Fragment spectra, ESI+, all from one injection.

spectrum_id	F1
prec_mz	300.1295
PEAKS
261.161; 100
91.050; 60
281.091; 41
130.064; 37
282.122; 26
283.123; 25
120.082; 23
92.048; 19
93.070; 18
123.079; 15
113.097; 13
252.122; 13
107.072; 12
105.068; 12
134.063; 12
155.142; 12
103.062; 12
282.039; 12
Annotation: Small ions: 120.082 C8H10N+, 113.097 C7H13O+, 93.070 C7H9+. Formula: undetermined. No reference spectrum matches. It comes off at 11.3 min.

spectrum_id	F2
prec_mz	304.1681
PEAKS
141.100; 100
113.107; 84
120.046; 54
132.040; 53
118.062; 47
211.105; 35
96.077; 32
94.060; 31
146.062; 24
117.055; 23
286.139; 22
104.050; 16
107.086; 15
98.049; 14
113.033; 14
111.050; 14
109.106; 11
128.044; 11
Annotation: Small ions: 117.055 C5H9O3+, 113.107 C6H13N2+, 107.086 C8H11+, 104.050 C7H6N+. Formula: undetermined. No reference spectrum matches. It comes off at 11.4 min.

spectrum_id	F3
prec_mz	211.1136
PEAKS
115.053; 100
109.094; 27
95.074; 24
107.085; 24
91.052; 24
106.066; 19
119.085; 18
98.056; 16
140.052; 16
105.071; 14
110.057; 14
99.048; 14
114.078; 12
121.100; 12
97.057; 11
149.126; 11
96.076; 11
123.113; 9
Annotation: Small ions: 105.071 C8H9+. Formula: undetermined. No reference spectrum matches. It comes off at 11.4 min.

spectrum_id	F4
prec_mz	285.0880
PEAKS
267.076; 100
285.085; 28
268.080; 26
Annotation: Precursor loses H2O to 267.076. Tentative formulas, best first: C15H13N2O4+ (47% of fragment height). Top candidate: [M+H]+ of C15H12N2O4. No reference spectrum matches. It comes off at 11.5 min.

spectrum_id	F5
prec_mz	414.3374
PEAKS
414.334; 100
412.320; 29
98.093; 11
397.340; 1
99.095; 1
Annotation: The ion is C27H44NO2+. It comes off at 11.5 min.

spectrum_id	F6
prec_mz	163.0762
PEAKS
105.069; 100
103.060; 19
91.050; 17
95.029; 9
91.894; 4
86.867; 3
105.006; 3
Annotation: Tentative formulas, best first: C10H11O2+ (37% of fragment height). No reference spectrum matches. It comes off at 11.5 min.

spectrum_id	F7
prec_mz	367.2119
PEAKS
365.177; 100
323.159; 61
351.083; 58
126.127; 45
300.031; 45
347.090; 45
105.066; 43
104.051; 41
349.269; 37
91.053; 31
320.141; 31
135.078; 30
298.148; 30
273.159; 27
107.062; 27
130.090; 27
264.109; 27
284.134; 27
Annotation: Small ions: 126.127 C8H16N+, 105.066 C3H9N2O2+, 104.051 C7H6N+. Formula: undetermined. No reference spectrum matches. It comes off at 11.6 min.

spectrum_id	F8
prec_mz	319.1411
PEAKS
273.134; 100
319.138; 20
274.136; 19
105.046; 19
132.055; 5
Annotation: Precursor loses CH2O2 to 273.134. Tentative formulas, best first: C15H19N4O4+ (52% of fragment height). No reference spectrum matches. It comes off at 11.6 min.

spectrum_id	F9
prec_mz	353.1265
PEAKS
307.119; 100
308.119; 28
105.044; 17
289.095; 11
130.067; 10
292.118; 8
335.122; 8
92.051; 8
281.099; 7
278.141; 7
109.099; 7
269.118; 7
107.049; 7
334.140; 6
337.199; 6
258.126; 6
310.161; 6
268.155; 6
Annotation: Precursor loses CH2O2 to 307.119. Best ion formula, uncertain: C18H17N4O4+. Estimated probability 0.63. It comes off at 11.7 min.

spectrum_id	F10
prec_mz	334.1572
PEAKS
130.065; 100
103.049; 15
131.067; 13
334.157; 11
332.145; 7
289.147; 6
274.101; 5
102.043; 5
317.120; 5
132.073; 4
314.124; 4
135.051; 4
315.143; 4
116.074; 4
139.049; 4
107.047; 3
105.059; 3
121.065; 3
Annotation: Likely formula C20H19N3O2 ([M+H]+, ion C20H20N3O2+). Estimated probability 0.77. It comes off at 11.7 min.

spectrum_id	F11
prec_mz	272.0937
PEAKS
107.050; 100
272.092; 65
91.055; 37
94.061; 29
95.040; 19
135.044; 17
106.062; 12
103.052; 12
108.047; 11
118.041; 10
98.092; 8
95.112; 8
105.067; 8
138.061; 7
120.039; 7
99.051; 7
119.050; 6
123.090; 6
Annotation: Best ion formula, uncertain: C15H14NO4+. Estimated probability 0.88. It comes off at 11.7 min.

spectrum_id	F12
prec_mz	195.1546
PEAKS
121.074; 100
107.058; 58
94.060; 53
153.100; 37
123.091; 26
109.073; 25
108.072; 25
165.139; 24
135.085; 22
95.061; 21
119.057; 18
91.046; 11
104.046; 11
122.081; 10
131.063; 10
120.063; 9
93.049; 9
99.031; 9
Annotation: Formula: undetermined. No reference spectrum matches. It comes off at 11.7 min.

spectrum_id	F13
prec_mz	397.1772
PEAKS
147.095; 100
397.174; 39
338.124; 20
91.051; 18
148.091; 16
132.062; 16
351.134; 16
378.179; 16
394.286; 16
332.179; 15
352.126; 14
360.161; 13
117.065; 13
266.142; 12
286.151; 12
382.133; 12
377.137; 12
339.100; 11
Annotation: Precursor loses C2H6O to 351.134. Formula: undetermined. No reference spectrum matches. It comes off at 11.7 min.

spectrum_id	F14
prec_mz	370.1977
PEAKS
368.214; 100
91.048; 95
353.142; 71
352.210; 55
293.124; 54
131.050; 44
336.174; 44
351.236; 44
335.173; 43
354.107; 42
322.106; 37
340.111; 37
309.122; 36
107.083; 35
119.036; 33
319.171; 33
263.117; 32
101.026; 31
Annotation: Formula: undetermined. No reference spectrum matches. It comes off at 11.8 min.

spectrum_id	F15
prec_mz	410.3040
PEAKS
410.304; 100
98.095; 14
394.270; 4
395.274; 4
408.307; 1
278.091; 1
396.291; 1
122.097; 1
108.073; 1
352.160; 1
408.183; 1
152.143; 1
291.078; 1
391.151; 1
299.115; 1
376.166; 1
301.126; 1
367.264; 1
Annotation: Small ions: 122.097 C8H12N+. Formula: undetermined. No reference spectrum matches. It comes off at 11.8 min.

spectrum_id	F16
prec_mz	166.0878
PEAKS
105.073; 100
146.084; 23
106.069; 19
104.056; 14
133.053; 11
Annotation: Best ion formula, uncertain: C9H12NO2+. Much of the strong signal is not assigned to this ion. It comes off at 11.8 min.

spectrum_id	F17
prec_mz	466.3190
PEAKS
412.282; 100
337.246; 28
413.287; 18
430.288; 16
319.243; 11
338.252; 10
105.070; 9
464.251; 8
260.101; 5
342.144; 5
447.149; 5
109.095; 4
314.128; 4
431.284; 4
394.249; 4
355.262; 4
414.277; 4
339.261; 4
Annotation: Tentatively glycocholic acid, CC(CCC(=O)NCC(=O)O)C1CCC2C3C(O)CC4CC(O)CCC4(C)C3CC(O)C12C or a related isomer (C26H43NO6, [M+H]+). Likely class: Steroids and steroid derivatives. Estimated probability 0.55. It comes off at 11.9 min.
Chance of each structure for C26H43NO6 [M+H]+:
  0.11 glycocholic acid, CC(CCC(=O)NCC(=O)O)C1CCC2C3C(O)CC4CC(O)CCC4(C)C3CC(O)C12C
  0.07 CC(CCC(=O)NCC(=O)O)C1CCC2C3(O)CCC4CC(O)CCC4(C)C3CC(O)C12C
  0.04 glycohyocholic acid, CC(CCC(=O)NCC(=O)O)C1CCC2C3C(O)C(O)C4CC(O)CCC4(C)C3CCC12C
  0.03 CC(CCC(=O)NCC(=O)O)C1CCC2C3CC(O)C4CC(O)CCC4(C)C3CC(O)C12C
  0.75 other

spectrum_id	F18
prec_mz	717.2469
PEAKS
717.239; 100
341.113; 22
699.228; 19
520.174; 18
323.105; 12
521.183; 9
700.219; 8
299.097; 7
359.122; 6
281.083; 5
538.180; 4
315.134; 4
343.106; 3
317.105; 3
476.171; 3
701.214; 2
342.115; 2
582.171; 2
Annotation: Precursor loses NH3 to 700.219. Tentative formulas, best first: C36H37N4O12+ (97% of fragment height). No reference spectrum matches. It comes off at 11.9 min.

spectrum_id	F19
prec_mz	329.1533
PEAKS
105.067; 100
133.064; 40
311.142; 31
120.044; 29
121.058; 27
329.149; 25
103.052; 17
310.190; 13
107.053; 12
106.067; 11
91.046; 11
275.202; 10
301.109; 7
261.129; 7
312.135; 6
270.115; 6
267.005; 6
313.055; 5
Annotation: Precursor loses H2O to 311.142. Small ions: 106.067 C7H8N+. Formula: undetermined. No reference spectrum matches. It comes off at 11.9 min.

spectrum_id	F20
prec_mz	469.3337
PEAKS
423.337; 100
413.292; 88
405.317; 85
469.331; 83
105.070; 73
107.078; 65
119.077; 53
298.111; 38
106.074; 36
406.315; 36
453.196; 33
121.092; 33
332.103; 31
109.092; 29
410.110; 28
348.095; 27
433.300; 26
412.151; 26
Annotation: Precursor loses CH2O2 + H2O to 405.317. Best ion formula, uncertain: C30H45O4+. Much of the strong signal is not assigned to this ion. It comes off at 11.9 min.

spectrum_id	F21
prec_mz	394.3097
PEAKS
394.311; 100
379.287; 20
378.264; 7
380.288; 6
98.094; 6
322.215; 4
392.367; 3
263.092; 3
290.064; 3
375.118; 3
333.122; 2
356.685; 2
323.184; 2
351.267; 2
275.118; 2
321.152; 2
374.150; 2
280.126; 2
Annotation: Formula: undetermined. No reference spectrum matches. It comes off at 11.9 min.

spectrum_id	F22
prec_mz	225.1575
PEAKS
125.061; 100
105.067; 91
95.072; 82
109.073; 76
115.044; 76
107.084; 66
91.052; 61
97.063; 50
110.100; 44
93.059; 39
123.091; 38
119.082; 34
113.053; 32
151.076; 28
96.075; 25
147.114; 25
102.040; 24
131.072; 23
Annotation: Formula: undetermined. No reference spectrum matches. It comes off at 12.1 min.

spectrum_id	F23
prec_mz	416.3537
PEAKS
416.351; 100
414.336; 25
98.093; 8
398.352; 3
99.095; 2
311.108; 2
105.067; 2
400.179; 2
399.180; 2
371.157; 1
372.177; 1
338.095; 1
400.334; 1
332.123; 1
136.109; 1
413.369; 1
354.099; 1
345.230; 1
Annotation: The ion is C27H46NO2+. It comes off at 12.1 min.

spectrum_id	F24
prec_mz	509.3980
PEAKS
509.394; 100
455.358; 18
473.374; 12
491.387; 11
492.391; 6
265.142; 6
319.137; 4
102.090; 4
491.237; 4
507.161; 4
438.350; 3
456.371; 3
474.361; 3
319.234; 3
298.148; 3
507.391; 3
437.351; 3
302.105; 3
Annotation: Precursor loses H2O to 491.387, H2O + NH3 to 474.361, 2 H2O to 473.374. Best ion formula, uncertain: C29H53N2O5+. It comes off at 12.1 min.

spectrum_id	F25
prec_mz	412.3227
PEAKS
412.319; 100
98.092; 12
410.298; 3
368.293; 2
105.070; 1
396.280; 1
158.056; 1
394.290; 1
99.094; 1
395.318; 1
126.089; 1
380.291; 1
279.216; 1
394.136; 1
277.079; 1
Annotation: Best ion formula, uncertain: C27H42NO2+. It comes off at 12.1 min.

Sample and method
Organism or sample type: Streptomyces
Acquired on: GCT
Setting: marine sponge-associated
Material: bacterial culture isolated from marine sponge
Title: Streptomyces from around Sabang island
Tags: Marine Bacteria, Streptomyces
Accession: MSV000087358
